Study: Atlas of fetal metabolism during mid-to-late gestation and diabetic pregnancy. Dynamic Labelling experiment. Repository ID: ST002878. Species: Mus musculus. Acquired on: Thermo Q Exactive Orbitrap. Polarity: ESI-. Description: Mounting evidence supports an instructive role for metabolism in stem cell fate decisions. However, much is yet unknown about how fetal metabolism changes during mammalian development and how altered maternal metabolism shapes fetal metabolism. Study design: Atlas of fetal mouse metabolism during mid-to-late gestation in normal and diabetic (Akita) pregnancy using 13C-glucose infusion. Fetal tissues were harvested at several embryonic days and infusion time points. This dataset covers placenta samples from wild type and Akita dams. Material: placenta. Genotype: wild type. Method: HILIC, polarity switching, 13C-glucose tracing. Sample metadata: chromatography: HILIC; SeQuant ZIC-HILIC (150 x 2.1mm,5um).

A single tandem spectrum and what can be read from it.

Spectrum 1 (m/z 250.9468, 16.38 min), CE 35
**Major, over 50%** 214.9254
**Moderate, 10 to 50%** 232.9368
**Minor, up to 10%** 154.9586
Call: Reads as inorganic or metal-containing ion. This scan alone may not settle the call.
